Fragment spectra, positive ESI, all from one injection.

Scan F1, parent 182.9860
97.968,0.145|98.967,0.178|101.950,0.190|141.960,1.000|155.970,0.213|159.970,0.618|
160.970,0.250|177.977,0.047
Reads as iron adduct ion (FeC5H7N2O2+). (p = 0.70). RT = 227 s

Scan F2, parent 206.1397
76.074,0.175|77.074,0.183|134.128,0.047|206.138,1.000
Ion formula probably C9H20NO4+. This scan alone may not settle the call. RT = 220 s

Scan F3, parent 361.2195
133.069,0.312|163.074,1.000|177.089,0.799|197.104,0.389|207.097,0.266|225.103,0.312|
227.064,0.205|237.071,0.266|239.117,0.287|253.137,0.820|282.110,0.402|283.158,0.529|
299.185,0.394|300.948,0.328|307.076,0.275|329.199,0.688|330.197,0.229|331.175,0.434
Ion formula probably C14H29N6O5+. This scan alone may not settle the call. RT = 223 s

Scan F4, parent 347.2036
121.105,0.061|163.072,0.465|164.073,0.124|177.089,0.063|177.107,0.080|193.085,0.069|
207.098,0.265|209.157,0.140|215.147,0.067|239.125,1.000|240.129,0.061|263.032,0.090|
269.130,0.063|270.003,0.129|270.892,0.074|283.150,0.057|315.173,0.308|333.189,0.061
Fragments: 333.189 C12H25N6O5+, 283.150 C11H19N6O3+, 207.098 C7H15N2O5+, 163.072 C6H7N6+. Tentatively COCNc1nc(N(COC)COC)nc(N(COC)COC)n1 (C13H26N6O5, [M+H]+). (p = 0.65). RT = 205 s.
Candidates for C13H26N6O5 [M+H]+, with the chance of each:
COCNc1nc(N(COC)COC)nc(N(COC)COC)n1 0.65
other 0.35

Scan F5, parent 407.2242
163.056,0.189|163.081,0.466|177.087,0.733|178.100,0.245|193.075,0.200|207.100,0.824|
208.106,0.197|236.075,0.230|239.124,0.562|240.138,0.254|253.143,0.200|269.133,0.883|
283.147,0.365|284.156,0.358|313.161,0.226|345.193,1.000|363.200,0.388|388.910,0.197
C15H31N6O7+; most likely C15H30N6O7 as [M+H]+. No structure assigned. This scan alone may not settle the call. (p = 0.70). RT = 216 s.
Candidates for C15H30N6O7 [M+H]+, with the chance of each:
COCOCN(COC)c1nc(N(CO)COC)nc(N(COC)COC)n1 0.31
other 0.69

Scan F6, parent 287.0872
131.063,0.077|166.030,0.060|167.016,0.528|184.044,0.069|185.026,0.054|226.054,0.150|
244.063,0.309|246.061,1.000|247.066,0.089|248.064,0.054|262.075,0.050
Ion formula probably C12H16FN2O3S+. This ion alone may not settle the call. (p = 0.82). RT = 214 s

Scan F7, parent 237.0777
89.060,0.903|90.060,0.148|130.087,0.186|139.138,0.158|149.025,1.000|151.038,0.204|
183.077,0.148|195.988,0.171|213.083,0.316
Ion formula C12H13O5+; adduct and structure open. This scan alone may not settle the call. RT = 210 s

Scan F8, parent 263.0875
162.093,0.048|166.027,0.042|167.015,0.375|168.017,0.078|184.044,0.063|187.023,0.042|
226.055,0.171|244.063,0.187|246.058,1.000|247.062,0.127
[M+NH4]+ of C10H12FNO3S, probably 4-(2-acetamidoethyl)benzenesulfonyl fluoride, CC(=O)NCCc1ccc(S(=O)(=O)F)cc1. (p = 0.73). RT = 214 s.
Candidates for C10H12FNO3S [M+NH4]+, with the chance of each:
4-(2-acetamidoethyl)benzenesulfonyl fluoride, CC(=O)NCCc1ccc(S(=O)(=O)F)cc1 0.73
other 0.27

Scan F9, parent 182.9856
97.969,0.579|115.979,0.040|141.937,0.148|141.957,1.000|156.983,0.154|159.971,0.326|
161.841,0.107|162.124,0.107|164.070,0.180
Likely inorganic or metal-containing ion. This scan alone may not settle the call. (p = 0.78). RT = 202 s

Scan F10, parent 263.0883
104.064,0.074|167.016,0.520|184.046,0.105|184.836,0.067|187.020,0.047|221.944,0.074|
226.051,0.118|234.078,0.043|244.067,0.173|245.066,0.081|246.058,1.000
[M+NH4]+ of C10H12FNO3S, probably 4-(2-acetamidoethyl)benzenesulfonyl fluoride, CC(=O)NCCc1ccc(S(=O)(=O)F)cc1. Class: Benzene and substituted derivatives. (p = 0.72). RT = 215 s.
Candidates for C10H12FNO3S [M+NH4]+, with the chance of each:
4-(2-acetamidoethyl)benzenesulfonyl fluoride, CC(=O)NCCc1ccc(S(=O)(=O)F)cc1 0.72
other 0.28

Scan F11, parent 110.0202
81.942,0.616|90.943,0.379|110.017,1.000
Reads as magnesium adduct ion (MgC2H7O2Na+). This scan alone may not settle the call. (p = 0.75). RT = 197 s

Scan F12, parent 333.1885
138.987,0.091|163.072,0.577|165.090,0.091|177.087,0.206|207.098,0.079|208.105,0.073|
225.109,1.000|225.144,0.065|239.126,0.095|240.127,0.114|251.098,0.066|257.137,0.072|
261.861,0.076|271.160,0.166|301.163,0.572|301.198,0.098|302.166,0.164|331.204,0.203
Losses from the precursor: CH4O to 301.163. Fragment formulas: 301.163 C11H21N6O4+, 239.126 C9H15N6O2+, 207.098 C7H15N2O5+. Ion formula probably C12H25N6O5+. RT = 198 s

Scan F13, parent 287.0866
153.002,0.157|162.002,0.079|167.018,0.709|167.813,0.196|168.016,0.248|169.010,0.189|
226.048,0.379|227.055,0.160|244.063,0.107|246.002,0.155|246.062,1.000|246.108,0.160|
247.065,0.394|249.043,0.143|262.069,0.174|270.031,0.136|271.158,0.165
Ion formula C12H16FN2O3S+; adduct and structure open. This ion alone may not settle the call. RT = 216 s

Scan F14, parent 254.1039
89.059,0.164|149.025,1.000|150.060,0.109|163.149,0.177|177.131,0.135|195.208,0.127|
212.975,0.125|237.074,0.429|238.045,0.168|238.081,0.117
Ion formula probably C12H16NO5+. This scan alone may not settle the call. RT = 208 s

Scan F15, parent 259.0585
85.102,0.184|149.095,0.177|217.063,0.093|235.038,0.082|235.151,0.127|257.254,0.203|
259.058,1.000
Ion formula probably C12H12NaO5+. This ion alone may not settle the call. RT = 211 s

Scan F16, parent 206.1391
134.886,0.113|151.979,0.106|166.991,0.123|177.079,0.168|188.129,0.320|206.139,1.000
Losses from the precursor: H2O to 188.129. C9H20NO4+; most likely C9H19NO4 as [M+H]+. No structure assigned. RT = 207 s

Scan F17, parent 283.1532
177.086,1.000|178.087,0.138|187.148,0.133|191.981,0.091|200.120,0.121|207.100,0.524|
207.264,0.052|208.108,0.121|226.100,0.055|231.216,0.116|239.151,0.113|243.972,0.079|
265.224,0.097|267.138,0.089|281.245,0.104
Ion formula probably C11H19N6O3+. Possibly formed in the source. (p = 0.78). RT = 237 s

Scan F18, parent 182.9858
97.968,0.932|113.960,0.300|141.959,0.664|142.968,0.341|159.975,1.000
Likely inorganic or metal-containing ion. This scan alone may not settle the call. (p = 0.73). RT = 238 s

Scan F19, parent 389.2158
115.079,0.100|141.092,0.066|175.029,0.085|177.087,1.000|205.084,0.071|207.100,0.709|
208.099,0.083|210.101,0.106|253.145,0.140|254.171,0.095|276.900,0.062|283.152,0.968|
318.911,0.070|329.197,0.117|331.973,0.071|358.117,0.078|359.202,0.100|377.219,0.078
Fragments: 359.202 C14H27N6O5+, 254.171 C9H24N3O5+, 210.101 C13H12N3+, 205.084 C8H9N6O+. C15H29N6O6+; most likely C15H28N6O6 as [M+H]+. No structure assigned. (p = 0.73). RT = 245 s.
Candidates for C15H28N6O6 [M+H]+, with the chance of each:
COCN(COC)c1nc(N(COC)COC)nc(N2COC(C)OC2)n1 0.09
COCN(CC=O)c1nc(N(COC)COC)nc(N(COC)COC)n1 0.06
other 0.85

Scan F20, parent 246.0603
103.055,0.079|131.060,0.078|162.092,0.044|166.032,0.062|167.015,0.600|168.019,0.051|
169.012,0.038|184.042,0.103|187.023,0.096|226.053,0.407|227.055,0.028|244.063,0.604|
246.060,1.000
Losses from the precursor: HF to 226.053. Fragment formulas: 226.053 C10H12NO3S+, 167.015 C8H7O2S+. Ion formula C10H13FNO3S+; adduct and structure open. Class: Benzene and substituted derivatives. (p = 0.99). RT = 211 s

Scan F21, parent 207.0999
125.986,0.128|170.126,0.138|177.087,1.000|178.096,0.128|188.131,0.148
Ion formula probably C10H16NaO3+. (p = 0.57). RT = 236 s

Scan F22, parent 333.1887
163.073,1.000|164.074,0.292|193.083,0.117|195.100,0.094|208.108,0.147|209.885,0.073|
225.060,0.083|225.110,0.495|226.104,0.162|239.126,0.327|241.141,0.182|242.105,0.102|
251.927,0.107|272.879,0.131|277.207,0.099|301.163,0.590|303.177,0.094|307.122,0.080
Losses from the precursor: CH4O to 301.163. Assigned ions: 301.163 C11H21N6O4+, 241.141 C9H17N6O2+, 208.108 C10H14N3O2+, 163.073 C6H7N6+. Tentatively COCN(COC)c1nc(NCO)nc(N(COC)COC)n1 or a related isomer (C12H24N6O5, [M+H]+). (p = 0.51). RT = 195 s.
Candidates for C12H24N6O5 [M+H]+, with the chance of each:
COCN(COC)c1nc(NCO)nc(N(COC)COC)n1 0.20
COCNc1nc(N(CO)COC)nc(N(COC)COC)n1 0.13
COCN(C)c1nc(N(CO)COC)nc(N(CO)COC)n1 0.05
other 0.62

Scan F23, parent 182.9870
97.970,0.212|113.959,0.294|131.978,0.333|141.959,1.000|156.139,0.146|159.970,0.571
Likely inorganic or metal-containing ion. (p = 0.80). RT = 218 s

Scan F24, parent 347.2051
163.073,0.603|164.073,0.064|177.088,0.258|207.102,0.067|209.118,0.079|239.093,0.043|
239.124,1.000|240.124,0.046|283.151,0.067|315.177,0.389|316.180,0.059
Losses from the precursor: CH4O to 315.177. Main product ions: 315.177 C12H23N6O4+, 283.151 C11H19N6O3+, 177.088 C7H9N6+, 163.073 C6H7N6+. Ion formula C13H27N6O5+; adduct and structure open. Class: Triazines. (p = 0.97). RT = 201 s

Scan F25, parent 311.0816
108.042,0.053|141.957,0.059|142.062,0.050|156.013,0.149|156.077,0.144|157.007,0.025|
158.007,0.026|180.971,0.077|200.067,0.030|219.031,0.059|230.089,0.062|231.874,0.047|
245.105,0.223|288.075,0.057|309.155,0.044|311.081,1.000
Ion formula C12H15N4O4S+; adduct and structure open. RT = 197 s

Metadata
Organism or sample type: Homo sapiens
MS platform: maXis
Preparation in this study: Saliva extracted with methanol-water (4:1); reverse-phase C18 LC-MS/MS, positive electrospray ionisation, maXis QTOF; features processed with MZmine2 and GNPS.
Run details: material: saliva; dentition stage: Mixed; method: C18 reverse phase, ESI positive, maXis; clinical group: healthy, caries free; extract: methanol-water (4:1)
Project: Children Saliva
